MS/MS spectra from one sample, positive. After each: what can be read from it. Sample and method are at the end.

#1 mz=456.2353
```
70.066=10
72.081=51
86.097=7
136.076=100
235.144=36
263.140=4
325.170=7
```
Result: By mass alone: 136.076 C8H10NO+, 86.097 C5H12N+, 72.081 C4H10N+, 70.066 C4H8N+. Often a marker: 136.076 (tyrosine immonium); isomers are possible. RT = 372 s

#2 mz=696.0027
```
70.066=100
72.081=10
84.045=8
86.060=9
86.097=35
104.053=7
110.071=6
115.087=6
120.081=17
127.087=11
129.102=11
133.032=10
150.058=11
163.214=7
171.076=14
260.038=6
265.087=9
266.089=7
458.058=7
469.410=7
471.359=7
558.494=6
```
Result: By mass alone: 129.102 C6H13N2O+, 127.087 C6H11N2O+, 120.081 C8H10N+, 115.087 C5H11N2O+, 110.071 C5H8N3+, 86.097 C5H12N+, 86.060 C4H8NO+, 84.045 C4H6NO+, 72.081 C4H10N+, 70.066 C4H8N+. Often a marker: 120.081 (phenylalanine immonium), 86.097 (leucine or isoleucine immonium), 70.066 (proline immonium); isomers are possible. RT = 283 s

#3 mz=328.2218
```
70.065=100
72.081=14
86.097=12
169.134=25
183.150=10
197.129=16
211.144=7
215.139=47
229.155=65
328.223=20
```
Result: [M+H]+ of C16H29N3O4; a weak lead is Diprotin B, CC(C)CC(NC(=O)C1CCCN1C(=O)C(N)C(C)C)C(=O)O or something close to it. Likely class: Carboxylic acids and derivatives. Confidence 0.52. RT = 171 s.
Chance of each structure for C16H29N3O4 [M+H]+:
Diprotin B, CC(C)CC(NC(=O)C1CCCN1C(=O)C(N)C(C)C)C(=O)O 0.30
CCC(C)C(NC(=O)C1CCCN1C(=O)C(N)C(C)C)C(=O)O 0.11
other 0.59
Peak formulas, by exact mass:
70.065: C4H8N+
72.081: C4H10N+
86.097: C5H12N+
169.134: C9H17N2O+ (C7H13NO3 lost)
183.150: C10H19N2O+ (C6H11NO3 lost)
197.129: C10H17N2O2+ (C6H13NO2 lost)
211.144: C11H19N2O2+ (C5H11NO2 lost)
215.139: C10H19N2O3+ (C6H11NO lost)
229.155: C11H21N2O3+ (C5H9NO lost)
328.223: C16H30N3O4+ (precursor)

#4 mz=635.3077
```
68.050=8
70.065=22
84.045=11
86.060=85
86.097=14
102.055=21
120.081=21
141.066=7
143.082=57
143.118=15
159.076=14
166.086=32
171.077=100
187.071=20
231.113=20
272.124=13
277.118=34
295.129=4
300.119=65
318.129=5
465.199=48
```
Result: Best ion formula, uncertain: C34H43N4O8+. The call may need more than this one scan. Confidence 0.61. RT = 258 s.
Peak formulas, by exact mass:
68.050: C4H6N+
70.065: C4H8N+
84.045: C4H6NO+
86.060: C4H8NO+
86.097: C5H12N+
102.055: C4H8NO2+
120.081: C8H10N+
141.066: C6H9N2O2+
143.082: C6H11N2O2+
143.118: C7H15N2O+
159.076: C6H11N2O3+
166.086: C9H12NO2+
171.077: C7H11N2O3+
187.071: C7H11N2O4+
231.113: C13H15N2O2+
272.124: C11H18N3O5+
277.118: C14H17N2O4+
295.129: C14H19N2O5+
300.119: C12H18N3O6+
465.199: C21H29N4O8+ (C13H14 lost)

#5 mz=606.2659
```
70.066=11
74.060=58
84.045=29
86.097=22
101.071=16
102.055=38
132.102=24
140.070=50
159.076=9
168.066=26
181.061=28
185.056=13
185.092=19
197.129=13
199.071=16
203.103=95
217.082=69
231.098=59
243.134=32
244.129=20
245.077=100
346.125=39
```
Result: By mass alone: 168.066 C8H10NO3+, 140.070 C7H10NO2+, 132.102 C6H14NO2+, 102.055 C4H8NO2+, 101.071 C4H9N2O+, 86.097 C5H12N+, 84.045 C4H6NO+, 74.060 C3H8NO+, 70.066 C4H8N+. Often a marker: 86.097 (leucine or isoleucine immonium), 84.045 (glutamate or glutamine fragment); isomers are possible. Formula candidates: C29H40N3O11+ (100% of fragment height). RT = 118 s

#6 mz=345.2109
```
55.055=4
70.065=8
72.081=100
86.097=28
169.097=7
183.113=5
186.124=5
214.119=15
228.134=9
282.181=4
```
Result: By mass alone: 86.097 C5H12N+, 72.081 C4H10N+, 70.065 C4H8N+. Often a marker: 86.097 (leucine or isoleucine immonium); isomers are possible. RT = 122 s

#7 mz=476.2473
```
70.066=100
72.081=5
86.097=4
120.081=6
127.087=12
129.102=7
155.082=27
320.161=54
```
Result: By mass alone: 155.082 C7H11N2O2+, 129.102 C6H13N2O+, 127.087 C6H11N2O+, 120.081 C8H10N+, 70.066 C4H8N+. Often a marker: 70.066 (proline immonium); isomers are possible. RT = 265 s

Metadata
Mass spectrometer: Q Exactive
Preparation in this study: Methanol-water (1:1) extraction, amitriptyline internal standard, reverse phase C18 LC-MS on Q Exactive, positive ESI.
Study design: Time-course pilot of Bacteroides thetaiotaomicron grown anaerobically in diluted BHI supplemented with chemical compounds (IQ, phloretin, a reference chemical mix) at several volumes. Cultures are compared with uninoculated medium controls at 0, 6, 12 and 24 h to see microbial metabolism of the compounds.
Sample: time: 6 h; extract: methanol-water (1:1); treatment: IQ; method: C18 reverse phase, positive ESI, Q Exactive; medium: diluted BHI; setting: anaerobic; run type: medium control
Data set: Bacteroides thetaiotaomicron
Repository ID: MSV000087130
